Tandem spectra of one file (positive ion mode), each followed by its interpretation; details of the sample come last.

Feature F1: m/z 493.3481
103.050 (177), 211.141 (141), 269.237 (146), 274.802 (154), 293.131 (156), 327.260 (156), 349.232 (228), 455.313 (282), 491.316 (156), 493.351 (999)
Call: Best ion formula, uncertain: C27H50NaO6+. This scan alone may not settle the call. It comes off at 8.7 min.

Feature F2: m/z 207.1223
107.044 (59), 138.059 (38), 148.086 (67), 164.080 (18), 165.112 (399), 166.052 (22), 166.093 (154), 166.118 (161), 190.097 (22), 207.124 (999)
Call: Best ion formula, uncertain: C10H15N4O+. This scan alone may not settle the call. It comes off at 8.7 min.

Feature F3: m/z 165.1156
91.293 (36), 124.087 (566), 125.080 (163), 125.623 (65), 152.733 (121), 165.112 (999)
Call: Best ion formula, uncertain: C8H13N4+. Estimated probability 0.90. It comes off at 8.7 min.
Annotated peaks: 124.087 C6H10N3+ (C2H3N lost); 165.112 C8H13N4+ (precursor)

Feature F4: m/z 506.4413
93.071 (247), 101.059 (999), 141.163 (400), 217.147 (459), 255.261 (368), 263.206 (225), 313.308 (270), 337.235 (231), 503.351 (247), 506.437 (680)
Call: Low-mass fragments fit 141.163 C10H21+, 93.071 C7H9+. Formula candidates: C28H60NO6+ (49% of fragment height). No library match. It comes off at 8.7 min.

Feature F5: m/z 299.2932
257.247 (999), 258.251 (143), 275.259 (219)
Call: [M+H]+ of C19H38O2; a weak lead is Isopropyl palmitate, CCCCCCCCCCCCCCCC(=O)OC(C)C or something close to it. Class: Fatty Acyls. Estimated probability 0.52. It comes off at 8.7 min.
Annotated peaks: 257.247 C16H33O2+ (C3H6 lost)
Candidates for C19H38O2 [M+H]+, with the chance of each: Isopropyl palmitate, CCCCCCCCCCCCCCCC(=O)OC(C)C: 52%; Propyl palmitate, CCCCCCCCCCCCCCCC(=O)OCCC: 5%; other: 43%

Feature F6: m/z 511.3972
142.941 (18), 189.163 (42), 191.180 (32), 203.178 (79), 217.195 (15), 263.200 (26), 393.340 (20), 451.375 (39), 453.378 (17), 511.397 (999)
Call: Best ion formula, uncertain: C30H55O6+. Estimated probability 0.58. It comes off at 8.7 min.
Annotated peaks: 189.163 C14H21+; 191.180 C14H23+; 203.178 C15H23+; 217.195 C16H25+; 263.200 C17H27O2+; 451.375 C28H51O4+ (C2H4O2 lost); 511.397 C30H55O6+ (precursor)
Candidates for C30H54O6 [M+H]+, with the chance of each: CC(C)(O)C(O)CCC(C)(O)C1CCC2(C)C1C(O)CC1C3(C)CCC(O)C(C)(C)C3C(O)CC12C: 31%; other: 69%

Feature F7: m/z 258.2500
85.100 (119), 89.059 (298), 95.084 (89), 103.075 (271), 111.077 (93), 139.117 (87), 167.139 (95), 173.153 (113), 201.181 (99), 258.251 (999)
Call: No formula scored well. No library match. It comes off at 8.7 min.

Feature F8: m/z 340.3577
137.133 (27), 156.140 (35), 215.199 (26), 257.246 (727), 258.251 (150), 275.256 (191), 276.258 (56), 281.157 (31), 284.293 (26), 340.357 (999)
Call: Best ion formula, uncertain: C22H46NO+. This scan alone may not settle the call. Much of the strong signal is not assigned to this ion. It comes off at 8.8 min.

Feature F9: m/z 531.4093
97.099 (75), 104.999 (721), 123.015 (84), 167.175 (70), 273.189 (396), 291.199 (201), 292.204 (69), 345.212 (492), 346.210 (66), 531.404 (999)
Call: [M+H]+ of C30H58O5S; probably CCCCCCCCCCCCOC(=O)CCSCCC(=O)OCCCCCCC(O)CCCCC or a near isomer. This scan alone may not settle the call. Estimated probability 0.70. It comes off at 8.9 min.
Annotated peaks: 104.999 C3H5O2S+; 273.189 C15H29O2S+; 291.199 C15H31O3S+; 531.404 C30H59O5S+ (precursor)
Candidates for C30H58O5S [M+H]+, with the chance of each: Didodecyl 3,3'-sulphinylbispropionate, CCCCCCCCCCCCOC(=O)CC[S+]([O-])CCC(=O)OCCCCCCCCCCCC: 18%; CCCCCCCCCCCCOC(=O)CCSCCC(=O)OCCCCCCC(O)CCCCC: 13%; other: 69%

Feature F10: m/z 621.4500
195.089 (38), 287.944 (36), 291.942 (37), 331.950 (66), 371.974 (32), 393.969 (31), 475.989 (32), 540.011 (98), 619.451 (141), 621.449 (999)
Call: Best ion formula, uncertain: C38H62NaO5+. Another ion of the same compound would help confirm this. It comes off at 8.9 min.

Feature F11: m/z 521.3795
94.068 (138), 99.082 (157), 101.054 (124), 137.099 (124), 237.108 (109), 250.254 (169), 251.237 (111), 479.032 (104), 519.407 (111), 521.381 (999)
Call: Best ion formula, uncertain: C29H54NaO6+. This scan alone may not settle the call. It comes off at 9.0 min.

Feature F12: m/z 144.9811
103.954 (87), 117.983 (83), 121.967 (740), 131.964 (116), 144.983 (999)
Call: Likely inorganic or metal-containing ion. Estimated probability 0.80. It comes off at 9.0 min.

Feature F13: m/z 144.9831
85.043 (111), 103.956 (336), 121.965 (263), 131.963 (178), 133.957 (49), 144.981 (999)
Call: Likely inorganic or metal-containing ion. Estimated probability 0.80. It comes off at 9.0 min.

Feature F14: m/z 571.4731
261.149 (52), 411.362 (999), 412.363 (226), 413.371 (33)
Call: Best ion formula, uncertain: C37H63O4+. This scan alone may not settle the call. Estimated probability 0.69. It comes off at 9.1 min.
Annotated peaks: 261.149 C16H21O3+; 411.362 C29H47O+

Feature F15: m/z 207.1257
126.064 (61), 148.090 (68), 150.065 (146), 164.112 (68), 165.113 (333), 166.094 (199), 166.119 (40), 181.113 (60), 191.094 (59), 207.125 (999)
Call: Best ion formula, uncertain: C10H15N4O+. This scan alone may not settle the call. It comes off at 9.1 min.

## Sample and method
Organism or sample type: Homo sapiens
Mass spectrometer: maXis
Preparation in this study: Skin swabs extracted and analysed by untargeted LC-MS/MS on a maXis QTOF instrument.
Material: skin swab
Clinical group: healthy
Dataset: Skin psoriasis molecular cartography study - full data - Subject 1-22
Keywords: Skin, Psoriasis
Repository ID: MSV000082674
